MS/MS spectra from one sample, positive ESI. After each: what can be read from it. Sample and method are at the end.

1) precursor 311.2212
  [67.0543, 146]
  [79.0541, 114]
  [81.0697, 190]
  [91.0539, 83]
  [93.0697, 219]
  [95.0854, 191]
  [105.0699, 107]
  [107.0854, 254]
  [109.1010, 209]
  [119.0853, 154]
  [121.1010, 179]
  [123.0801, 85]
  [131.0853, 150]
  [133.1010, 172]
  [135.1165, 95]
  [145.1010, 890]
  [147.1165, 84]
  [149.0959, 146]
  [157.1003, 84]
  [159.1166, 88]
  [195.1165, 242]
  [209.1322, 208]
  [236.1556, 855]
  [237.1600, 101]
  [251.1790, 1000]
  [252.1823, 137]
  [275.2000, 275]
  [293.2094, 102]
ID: Composition C18H31O4+; not identified further. Confidence 0.99. RT = 10.4 min.
Peaks:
67.0543: C5H7+
79.0541: C6H7+
81.0697: C6H9+
91.0539: C7H7+
93.0697: C7H9+
95.0854: C7H11+
105.0699: C8H9+
107.0854: C8H11+
109.1010: C8H13+
119.0853: C9H11+ loss of C9H20O4
121.1010: C9H13+ loss of C9H18O4
123.0801: C8H11O+ loss of C10H20O3
131.0853: C10H11+ loss of C8H20O4
133.1010: C10H13+ loss of C8H18O4
135.1165: C10H15+ loss of C8H16O4
145.1010: C11H13+ loss of C7H18O4
147.1165: C11H15+ loss of C7H16O4
149.0959: C10H13O+ loss of C8H18O3
157.1003: C12H13+ loss of C6H18O4
159.1166: C12H15+ loss of C6H16O4
195.1165: C15H15+ loss of C3H16O4
209.1322: C16H17+ loss of C2H14O4
275.2000: C18H27O2+ loss of 2 H2O

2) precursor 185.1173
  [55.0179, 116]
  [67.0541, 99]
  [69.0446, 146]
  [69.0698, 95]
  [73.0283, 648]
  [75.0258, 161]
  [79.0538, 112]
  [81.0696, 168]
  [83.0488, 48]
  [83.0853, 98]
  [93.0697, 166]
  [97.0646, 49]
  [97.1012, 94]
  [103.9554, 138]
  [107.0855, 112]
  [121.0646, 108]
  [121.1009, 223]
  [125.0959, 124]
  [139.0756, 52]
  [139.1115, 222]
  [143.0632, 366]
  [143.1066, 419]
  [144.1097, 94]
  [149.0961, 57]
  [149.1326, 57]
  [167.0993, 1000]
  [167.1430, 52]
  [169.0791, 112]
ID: Composition C10H17O3+; not identified further. Confidence 0.92. RT = 10.4 min.
Chance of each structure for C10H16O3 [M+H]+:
CC12CCC(=O)OC1CCCCO2, p=0.09
CCC12CCC(=O)OC1C(O)CC2, p=0.05
1,6,6-trimethyl-2,7-dioxabicyclo[3.2.2]nonan-3-one, CC12CCC(CC(=O)O1)C(C)(C)O2, p=0.04
not listed, p=0.82
Peaks:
55.0179: C3H3O+ loss of C7H14O2
67.0541: C5H7+ loss of C5H10O3
69.0698: C5H9+ loss of C5H8O3
73.0283: C3H5O2+ loss of C7H12O
79.0538: C6H7+ loss of C4H10O3
81.0696: C6H9+ loss of C4H8O3
83.0488: C5H7O+ loss of C5H10O2
83.0853: C6H11+ loss of C4H6O3
93.0697: C7H9+ loss of C3H8O3
97.0646: C6H9O+ loss of C4H8O2
97.1012: C7H13+ loss of C3H4O3
107.0855: C8H11+ loss of C2H6O3
121.0646: C8H9O+ loss of C2H8O2
121.1009: C9H13+ loss of CH2O2 + H2O
125.0959: C8H13O+ loss of C2H4O2
139.0756: C8H11O2+ loss of C2H6O
139.1115: C9H15O+ loss of CH2O2
143.1066: C8H15O2+ loss of C2H2O
149.0961: C10H13O+ loss of 2 H2O

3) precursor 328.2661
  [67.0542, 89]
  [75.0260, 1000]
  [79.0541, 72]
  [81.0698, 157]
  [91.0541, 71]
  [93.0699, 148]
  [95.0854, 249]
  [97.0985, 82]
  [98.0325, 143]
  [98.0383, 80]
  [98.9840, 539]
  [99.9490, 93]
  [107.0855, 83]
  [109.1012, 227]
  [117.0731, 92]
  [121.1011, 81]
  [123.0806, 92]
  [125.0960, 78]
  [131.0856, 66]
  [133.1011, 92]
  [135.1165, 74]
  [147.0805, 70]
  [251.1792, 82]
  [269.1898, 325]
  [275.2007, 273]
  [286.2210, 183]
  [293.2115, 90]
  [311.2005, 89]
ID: Small ions: 125.0960 C8H13O+, 123.0806 C8H11O+, 121.1011 C9H13+, 109.1012 C8H13+, 107.0855 C8H11+, 95.0854 C7H11+, 93.0699 C7H9+, 91.0541 C7H7+, 81.0698 C6H9+, 79.0541 C6H7+, 67.0542 C5H7+. RT = 10.4 min

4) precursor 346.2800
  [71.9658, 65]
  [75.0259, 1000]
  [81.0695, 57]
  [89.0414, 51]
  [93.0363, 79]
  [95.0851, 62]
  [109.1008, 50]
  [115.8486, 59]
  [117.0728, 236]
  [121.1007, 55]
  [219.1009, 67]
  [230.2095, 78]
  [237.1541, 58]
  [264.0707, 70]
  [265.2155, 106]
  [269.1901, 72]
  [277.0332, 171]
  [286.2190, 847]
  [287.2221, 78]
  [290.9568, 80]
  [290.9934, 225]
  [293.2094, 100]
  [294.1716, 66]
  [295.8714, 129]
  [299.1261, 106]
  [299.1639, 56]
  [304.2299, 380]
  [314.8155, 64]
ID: Small ions: 121.1007 C9H13+, 109.1008 C8H13+, 95.0851 C7H11+, 81.0695 C6H9+. RT = 10.4 min

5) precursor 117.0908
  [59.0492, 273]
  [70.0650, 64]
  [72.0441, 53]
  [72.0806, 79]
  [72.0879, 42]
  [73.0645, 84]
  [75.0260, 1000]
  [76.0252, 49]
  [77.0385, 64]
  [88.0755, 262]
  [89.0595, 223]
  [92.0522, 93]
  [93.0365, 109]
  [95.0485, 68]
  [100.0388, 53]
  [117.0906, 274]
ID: Best ion formula, uncertain: C6H13O2+. Much of the strong signal is not assigned to this ion. RT = 10.4 min

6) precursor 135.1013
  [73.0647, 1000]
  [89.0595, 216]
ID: [M+H]+ of C6H14O3, probably 2-(2-Ethoxyethoxy)ethanol, CCOCCOCCO. Likely class: Organooxygen compounds. Confidence 0.80. RT = 10.4 min.
Chance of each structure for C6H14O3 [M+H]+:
2-(2-Ethoxyethoxy)ethanol, CCOCCOCCO, p=0.80
not listed, p=0.20
Peaks:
73.0647: C4H9O+ (*CCOCC)
89.0595: C4H9O2+ loss of C2H6O

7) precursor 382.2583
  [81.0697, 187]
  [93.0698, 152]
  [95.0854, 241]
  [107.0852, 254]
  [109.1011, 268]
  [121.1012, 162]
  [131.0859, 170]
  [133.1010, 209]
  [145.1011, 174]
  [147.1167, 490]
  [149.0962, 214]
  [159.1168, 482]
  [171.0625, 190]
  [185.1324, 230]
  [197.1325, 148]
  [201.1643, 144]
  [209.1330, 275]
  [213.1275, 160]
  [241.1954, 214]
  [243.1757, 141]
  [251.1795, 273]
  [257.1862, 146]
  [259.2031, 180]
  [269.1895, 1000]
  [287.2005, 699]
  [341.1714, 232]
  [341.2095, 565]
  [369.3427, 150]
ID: Best ion formula, uncertain: C21H36NO5+. Confidence 0.89. RT = 10.4 min.
Chance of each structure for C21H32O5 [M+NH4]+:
CC(=O)OC1CC2C3CCC(=O)C3(C)CCC2C2(C)CCC(O)CC12O, p=0.15
COC(=O)C1(C)CCC=C2C1CCC(C)C2(C)CCC1C(=O)OCC1O, p=0.08
CC(=O)OC1C(O)CCC2(C)C3CCC4(C)C(O)CCC4C3CC(=O)C12, p=0.06
not listed, p=0.71
Peaks:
81.0697: C6H9+
93.0698: C7H9+
95.0854: C7H11+
107.0852: C8H11+
109.1011: C8H13+
121.1012: C9H13+
131.0859: C10H11+
133.1010: C10H13+
145.1011: C11H13+
147.1167: C11H15+
149.0962: C10H13O+
159.1168: C12H15+
185.1324: C14H17+ loss of C7H19NO5
197.1325: C15H17+ loss of C6H19NO5
201.1643: C15H21+ loss of C6H15NO5
209.1330: C16H17+ loss of C5H19NO5
241.1954: C18H25+ loss of C3H11NO5
251.1795: C19H23+ loss of C2H13NO5
269.1895: C19H25O+ loss of C2H11NO4
287.2005: C19H27O2+ loss of C2H9NO3

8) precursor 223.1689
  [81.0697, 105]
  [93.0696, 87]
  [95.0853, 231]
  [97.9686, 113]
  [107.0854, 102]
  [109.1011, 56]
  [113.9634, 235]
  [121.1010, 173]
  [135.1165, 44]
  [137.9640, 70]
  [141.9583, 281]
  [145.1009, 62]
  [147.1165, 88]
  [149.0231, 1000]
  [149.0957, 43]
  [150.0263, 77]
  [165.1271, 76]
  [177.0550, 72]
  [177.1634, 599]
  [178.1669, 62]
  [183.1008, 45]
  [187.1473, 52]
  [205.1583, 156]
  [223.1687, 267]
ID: Composition C14H23O2+; not identified further. A better scan would help confirm this. RT = 10.5 min

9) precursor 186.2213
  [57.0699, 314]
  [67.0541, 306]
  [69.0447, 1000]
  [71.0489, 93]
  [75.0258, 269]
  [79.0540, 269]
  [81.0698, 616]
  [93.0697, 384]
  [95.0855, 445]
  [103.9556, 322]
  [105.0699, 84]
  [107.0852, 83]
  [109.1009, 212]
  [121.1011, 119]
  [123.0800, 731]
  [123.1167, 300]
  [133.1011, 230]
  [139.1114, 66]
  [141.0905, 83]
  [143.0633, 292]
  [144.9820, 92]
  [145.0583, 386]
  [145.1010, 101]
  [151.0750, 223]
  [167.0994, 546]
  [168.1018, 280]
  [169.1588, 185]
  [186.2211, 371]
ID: Best ion formula, uncertain: C12H28N+. A better scan would help confirm this. Much of the strong signal is not assigned to this ion. RT = 10.5 min

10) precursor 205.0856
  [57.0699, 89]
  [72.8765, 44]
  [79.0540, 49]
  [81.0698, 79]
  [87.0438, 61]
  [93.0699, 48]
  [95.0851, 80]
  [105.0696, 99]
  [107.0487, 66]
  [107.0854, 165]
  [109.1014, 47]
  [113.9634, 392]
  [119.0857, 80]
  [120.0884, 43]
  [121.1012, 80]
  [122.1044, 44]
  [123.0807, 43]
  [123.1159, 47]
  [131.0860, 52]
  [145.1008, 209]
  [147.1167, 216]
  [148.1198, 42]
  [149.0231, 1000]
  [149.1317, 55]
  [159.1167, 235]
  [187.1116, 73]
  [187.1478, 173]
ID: Best ion formula, uncertain: C12H13O3+. Confidence 0.87. RT = 10.5 min.
Peaks:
57.0699: C4H9+ loss of C8H4O3
79.0540: C6H7+ loss of C6H6O3
81.0698: C6H9+ loss of C6H4O3
87.0438: C4H7O2+ loss of C8H6O
93.0699: C7H9+ loss of C5H4O3
105.0696: C8H9+ loss of C4H4O3
107.0487: C7H7O+ loss of C5H6O2
107.0854: C8H11+ loss of C4H2O3
119.0857: C9H11+ loss of C3H2O3
121.1012: C9H13+ loss of C3O3
123.0807: C8H11O+ loss of C4H2O2
131.0860: C10H11+ loss of C2H2O3
149.0231: C8H5O3+ loss of C4H8

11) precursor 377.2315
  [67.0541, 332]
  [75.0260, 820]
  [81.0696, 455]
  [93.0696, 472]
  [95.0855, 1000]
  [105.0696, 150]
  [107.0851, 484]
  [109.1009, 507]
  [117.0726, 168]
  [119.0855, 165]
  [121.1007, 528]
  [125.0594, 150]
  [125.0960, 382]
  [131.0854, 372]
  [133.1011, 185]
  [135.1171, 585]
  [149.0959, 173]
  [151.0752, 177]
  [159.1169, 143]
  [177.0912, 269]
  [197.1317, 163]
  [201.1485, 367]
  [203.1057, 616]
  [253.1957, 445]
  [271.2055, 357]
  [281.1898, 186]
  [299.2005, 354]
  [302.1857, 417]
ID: Ion C22H33O5+, likely [M+H]+ of C22H32O5; structure open. Confidence 0.87. RT = 10.5 min.
Peaks:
67.0541: C5H7+
81.0696: C6H9+
93.0696: C7H9+
95.0855: C7H11+
105.0696: C8H9+
107.0851: C8H11+
109.1009: C8H13+
119.0855: C9H11+
121.1007: C9H13+
125.0594: C7H9O2+
125.0960: C8H13O+
131.0854: C10H11+
133.1011: C10H13+
135.1171: C10H15+
149.0959: C10H13O+
151.0752: C9H11O2+
159.1169: C12H15+
177.0912: C11H13O2+
197.1317: C15H17+ loss of C7H16O5
201.1485: C11H21O3+ loss of C11H12O2
203.1057: C13H15O2+ loss of C9H18O3
253.1957: C19H25+ loss of C3H8O5
271.2055: C19H27O+ loss of C3H6O4
281.1898: C20H25O+ loss of C2H8O4
299.2005: C20H27O2+ loss of C2H6O3

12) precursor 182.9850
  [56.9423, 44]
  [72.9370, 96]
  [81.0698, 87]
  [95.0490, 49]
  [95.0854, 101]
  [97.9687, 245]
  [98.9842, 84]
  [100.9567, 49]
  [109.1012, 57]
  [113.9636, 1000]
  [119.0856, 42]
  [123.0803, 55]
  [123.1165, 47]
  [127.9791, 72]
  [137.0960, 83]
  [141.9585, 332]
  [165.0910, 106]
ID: Likely inorganic or metal-containing ion. A better scan would help confirm this. Confidence 0.78. RT = 10.5 min

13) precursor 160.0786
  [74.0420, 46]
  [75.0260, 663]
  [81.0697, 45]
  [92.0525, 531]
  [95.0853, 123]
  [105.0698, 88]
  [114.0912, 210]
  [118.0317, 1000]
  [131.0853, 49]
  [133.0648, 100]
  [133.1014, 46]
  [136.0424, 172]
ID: Best ion formula, uncertain: C7H14NOS+. Confidence 0.57. RT = 10.6 min.
Peaks:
75.0260: C3H7S+ loss of C4H7NO
81.0697: C6H9+ loss of CH5NOS
92.0525: C3H10NS+ loss of C4H4O
95.0853: C7H11+ loss of H3NOS
114.0912: C6H12NO+ loss of CH2S
118.0317: C4H8NOS+ loss of C3H6

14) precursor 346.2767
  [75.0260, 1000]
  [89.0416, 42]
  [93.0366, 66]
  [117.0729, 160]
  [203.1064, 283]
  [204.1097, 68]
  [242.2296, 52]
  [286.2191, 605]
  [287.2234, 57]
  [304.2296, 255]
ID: Precursor loses C3H6 to 304.2296. Formula candidates: C19H40NO2S+ (66% of fragment height). RT = 10.6 min

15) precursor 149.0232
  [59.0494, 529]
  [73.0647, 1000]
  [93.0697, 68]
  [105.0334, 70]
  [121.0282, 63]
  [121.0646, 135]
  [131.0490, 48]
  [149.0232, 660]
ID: Composition C8H5O3+; not identified further. Possibly formed in the source. Much of the strong signal is not assigned to this ion. RT = 10.6 min

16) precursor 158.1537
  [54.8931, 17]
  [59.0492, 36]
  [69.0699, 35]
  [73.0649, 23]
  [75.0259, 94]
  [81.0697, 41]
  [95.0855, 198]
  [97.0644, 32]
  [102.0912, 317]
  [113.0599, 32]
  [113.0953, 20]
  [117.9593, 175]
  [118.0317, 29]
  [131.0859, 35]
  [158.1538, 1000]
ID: Ion C9H20NO+, likely [M+H]+ of C9H19NO; structure open. Confidence 0.88. RT = 10.6 min.
Peaks:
59.0492: C3H7O+ loss of C6H13N
69.0699: C5H9+ loss of C4H11NO
73.0649: C4H9O+ loss of C5H11N
81.0697: C6H9+ loss of C3H11NO
95.0855: C7H11+ loss of C2H9NO
102.0912: C5H12NO+ loss of C4H8
113.0953: C7H13O+ loss of C2H7N
158.1538: C9H20NO+ precursor

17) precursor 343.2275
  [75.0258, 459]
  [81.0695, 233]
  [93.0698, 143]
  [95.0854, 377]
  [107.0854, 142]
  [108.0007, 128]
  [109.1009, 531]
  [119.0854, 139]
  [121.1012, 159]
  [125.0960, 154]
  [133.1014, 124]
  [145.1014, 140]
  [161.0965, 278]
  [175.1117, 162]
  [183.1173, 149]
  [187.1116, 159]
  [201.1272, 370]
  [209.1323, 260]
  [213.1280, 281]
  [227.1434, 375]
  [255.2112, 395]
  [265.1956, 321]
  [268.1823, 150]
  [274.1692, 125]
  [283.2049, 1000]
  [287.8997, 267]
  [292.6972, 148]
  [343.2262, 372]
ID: Best ion formula, uncertain: C22H31O3+. A better scan would help confirm this. Confidence 0.69. RT = 10.6 min.
Peaks:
81.0695: C6H9+
93.0698: C7H9+
95.0854: C7H11+
107.0854: C8H11+
109.1009: C8H13+
119.0854: C9H11+
121.1012: C9H13+
125.0960: C8H13O+
133.1014: C10H13+
145.1014: C11H13+ loss of C11H18O3
161.0965: C11H13O+ loss of C11H18O2
175.1117: C12H15O+ loss of C10H16O2
183.1173: C14H15+ loss of C8H16O3
187.1116: C13H15O+ loss of C9H16O2
201.1272: C14H17O+ loss of C8H14O2
209.1323: C16H17+ loss of C6H14O3
213.1280: C15H17O+ loss of C7H14O2
227.1434: C16H19O+ loss of C6H12O2
255.2112: C19H27+ loss of C3H4O3
265.1956: C20H25+ loss of C2H6O3
268.1823: C19H24O+•
283.2049: C20H27O+ loss of C2H4O2
343.2262: C22H31O3+ precursor

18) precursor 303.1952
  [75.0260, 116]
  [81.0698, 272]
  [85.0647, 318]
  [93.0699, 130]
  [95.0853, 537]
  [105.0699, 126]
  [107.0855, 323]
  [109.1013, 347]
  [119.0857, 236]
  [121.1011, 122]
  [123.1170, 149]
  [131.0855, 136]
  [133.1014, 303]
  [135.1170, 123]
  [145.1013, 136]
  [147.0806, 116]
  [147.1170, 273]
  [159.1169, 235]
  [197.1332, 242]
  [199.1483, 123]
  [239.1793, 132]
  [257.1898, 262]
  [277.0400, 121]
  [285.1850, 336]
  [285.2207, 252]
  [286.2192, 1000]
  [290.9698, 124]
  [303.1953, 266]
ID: Composition C19H27O3+; not identified further. Confidence 1.00. RT = 10.6 min.
Peaks:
81.0698: C6H9+
85.0647: C5H9O+
93.0699: C7H9+
95.0853: C7H11+
105.0699: C8H9+ loss of C11H18O3
107.0855: C8H11+ loss of C11H16O3
109.1013: C8H13+ loss of C11H14O3
119.0857: C9H11+ loss of C10H16O3
121.1011: C9H13+ loss of C10H14O3
123.1170: C9H15+ loss of C10H12O3
131.0855: C10H11+ loss of C9H16O3
133.1014: C10H13+ loss of C9H14O3
135.1170: C10H15+ loss of C9H12O3
145.1013: C11H13+ loss of C8H14O3
147.0806: C10H11O+ loss of C9H16O2
147.1170: C11H15+ loss of C8H12O3
159.1169: C12H15+ loss of C7H12O3
197.1332: C15H17+ loss of C4H10O3
199.1483: C15H19+ loss of C4H8O3
239.1793: C18H23+ loss of CH2O2 + H2O
257.1898: C18H25O+ loss of CH2O2
285.1850: C19H25O2+ loss of H2O
303.1953: C19H27O3+ precursor

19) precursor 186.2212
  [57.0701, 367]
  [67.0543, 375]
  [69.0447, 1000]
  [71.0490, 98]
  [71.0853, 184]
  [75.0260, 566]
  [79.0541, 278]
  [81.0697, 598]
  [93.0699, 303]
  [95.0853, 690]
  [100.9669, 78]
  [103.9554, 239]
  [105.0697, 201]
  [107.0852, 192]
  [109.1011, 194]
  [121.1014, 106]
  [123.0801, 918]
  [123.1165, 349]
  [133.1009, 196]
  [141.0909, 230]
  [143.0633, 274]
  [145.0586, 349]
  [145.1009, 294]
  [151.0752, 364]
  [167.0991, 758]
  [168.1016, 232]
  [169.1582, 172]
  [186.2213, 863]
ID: Best ion formula, uncertain: C12H28N+. A better scan would help confirm this. Much of the strong signal is not assigned to this ion. RT = 10.7 min

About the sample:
Listed for the study as a whole: Bacteria, Fungi
MS platform: Q Exactive Plus
Study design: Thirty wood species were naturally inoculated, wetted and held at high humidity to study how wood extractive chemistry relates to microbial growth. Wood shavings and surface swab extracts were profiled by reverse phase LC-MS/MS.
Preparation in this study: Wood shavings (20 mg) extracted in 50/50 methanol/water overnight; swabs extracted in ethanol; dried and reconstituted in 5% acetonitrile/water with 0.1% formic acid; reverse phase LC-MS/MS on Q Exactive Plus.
Method: reverse phase LC-MS/MS, Q Exactive Plus
Extract: 50% methanol soak
Material: wood shavings extract
Title: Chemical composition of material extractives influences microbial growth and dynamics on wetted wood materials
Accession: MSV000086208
